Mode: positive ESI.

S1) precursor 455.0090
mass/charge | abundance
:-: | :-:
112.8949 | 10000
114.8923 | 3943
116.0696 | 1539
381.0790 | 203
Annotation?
Reads as inorganic or metal-containing ion. tR 0.5 min.

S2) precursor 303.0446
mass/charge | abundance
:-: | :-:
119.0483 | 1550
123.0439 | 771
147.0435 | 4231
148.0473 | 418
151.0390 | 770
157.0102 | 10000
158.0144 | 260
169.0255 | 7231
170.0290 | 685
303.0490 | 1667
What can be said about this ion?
[M+Na]+ of C13H12O7; best candidate, uncertain: 2-(p-coumaroyl)malic acid, O=C(O)CC(OC(=O)C=Cc1ccc(O)cc1)C(=O)O. Class: Cinnamic acids and derivatives. tR 2.4 min.
Assigned peaks: 119.0483 C8H7O+ (C5H5NaO6 lost) | 123.0439 C7H7O2+ (C6H5NaO5 lost) | 147.0435 C9H7O2+ (C4H5NaO5 lost) | 151.0390 C8H7O3+ (C5H5NaO4 lost) | 157.0102 C4H6NaO5+ (C9H6O2 lost) | 169.0255 C9H6NaO2+ (C4H6O5 lost) | 303.0490 C13H12NaO7+ precursor
Structure candidates for C13H12O7 [M+Na]+, most likely first: 2-(p-coumaroyl)malic acid, O=C(O)CC(OC(=O)C=Cc1ccc(O)cc1)C(=O)O: 64% | O=C(O)CC(O)C(=O)OC(=O)C=Cc1ccc(O)cc1: 5% | other: 31%

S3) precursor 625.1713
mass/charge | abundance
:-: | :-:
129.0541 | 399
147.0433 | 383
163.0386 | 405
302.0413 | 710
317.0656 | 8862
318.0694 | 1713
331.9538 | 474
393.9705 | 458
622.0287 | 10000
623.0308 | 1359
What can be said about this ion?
The ion is C28H33O16+. Much of the strong signal is not assigned to this ion. tR 2.8 min.

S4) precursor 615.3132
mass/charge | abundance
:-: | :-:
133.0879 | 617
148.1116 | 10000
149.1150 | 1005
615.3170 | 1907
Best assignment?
Ion formula probably C35H43N4O6+. Class: Carboxylic acids and derivatives. tR 3.0 min.
Assigned peaks: 148.1116 C10H14N+ | 615.3170 C35H43N4O6+ precursor

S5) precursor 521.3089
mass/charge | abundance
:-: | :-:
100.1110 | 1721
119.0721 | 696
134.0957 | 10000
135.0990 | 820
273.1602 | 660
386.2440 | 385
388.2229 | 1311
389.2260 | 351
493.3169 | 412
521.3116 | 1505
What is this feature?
C30H41N4O4+; most likely C30H40N4O4 as [M+H]+. No structure assigned. tR 3.4 min.
Assigned peaks: 134.0957 C9H12N+ | 273.1602 C16H21N2O2+ | 388.2229 C21H30N3O4+ (C9H11N lost) | 493.3169 C29H41N4O3+ (CO lost) | 521.3116 C30H41N4O4+ precursor
Structure candidates for C30H40N4O4 [M+H]+, most likely first: Sanjoinine B, CCC(C)C1NC(=O)C(NC(=O)C(Cc2ccccc2)NC)C(C(C)C)Oc2ccc(cc2)C=CNC1=O: 17% | CNC(Cc1ccccc1)C(=O)NC1C(=O)NC(CC(C)C)C(=O)NC=Cc2ccc(cc2)OC1C(C)C: 11% | other: 72%

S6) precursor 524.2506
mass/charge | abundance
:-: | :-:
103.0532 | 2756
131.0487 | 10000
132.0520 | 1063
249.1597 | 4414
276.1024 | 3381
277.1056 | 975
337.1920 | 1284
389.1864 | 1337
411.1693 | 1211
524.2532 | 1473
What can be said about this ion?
[M+H]+ of C32H33N3O4; a weak lead is CCC(C)C1NC(=O)C(NC(=O)C=Cc2ccccc2)C(c2ccccc2)Oc2ccc(cc2)C=CNC1=O or something close to it. tR 5.7 min.
Assigned peaks: 131.0487 C9H7O+ | 249.1597 C14H21N2O2+ | 276.1024 C18H14NO2+ | 337.1920 C21H25N2O2+ (C11H9NO2 lost) | 389.1864 C24H25N2O3+ (C8H9NO lost) | 411.1693 C26H23N2O3+ (C6H11NO lost) | 524.2532 C32H34N3O4+ precursor
Structure candidates for C32H33N3O4 [M+H]+, most likely first: CCC(C)C1NC(=O)C(NC(=O)C=Cc2ccccc2)C(c2ccccc2)Oc2ccc(cc2)C=CNC1=O: 15% | CC(C)CC1NC(=O)C(NC(=O)C=Cc2ccccc2)C(c2ccccc2)Oc2ccc(cc2)C=CNC1=O (in silico): 4% | other: 81%

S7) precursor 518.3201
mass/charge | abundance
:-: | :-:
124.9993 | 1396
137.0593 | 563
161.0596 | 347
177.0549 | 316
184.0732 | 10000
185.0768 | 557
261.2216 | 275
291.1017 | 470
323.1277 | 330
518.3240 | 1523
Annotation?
Probably LPC 18:3, C26H48NO7P, as [M+H]+. A better scan would help confirm this. tR 5.9 min.
Assigned peaks: 124.9993 C2H6O4P+ | 137.0593 C8H9O2+ | 184.0732 C5H15NO4P+ | 518.3240 C26H49NO7P+ precursor

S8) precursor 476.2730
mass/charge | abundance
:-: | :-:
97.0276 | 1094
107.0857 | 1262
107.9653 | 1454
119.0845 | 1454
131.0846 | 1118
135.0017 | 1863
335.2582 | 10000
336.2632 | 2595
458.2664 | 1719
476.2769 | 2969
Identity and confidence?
Probably LPE 18:3, C23H42NO7P, as [M+H]+. tR 6.0 min.
Assigned peaks: 97.0276 C5H5O2+ | 107.0857 C8H11+ | 131.0846 C10H11+ | 335.2582 C21H35O3+ (C2H8NO4P lost) | 458.2664 C23H41NO6P+ (H2O lost) | 476.2769 C23H43NO7P+ precursor

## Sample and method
Organism: Parietaria judaica
MS platform: maXis
Preparation in this study: Freeze-dried plant material extracted three times with methanol; analysed on a maXis QTOF mass spectrometer.
Method: maXis QTOF
Material: aerial parts
Extract: methanol
Dataset: Parietaria judaica aerial and root extracts
Keywords: Plant, Extracts
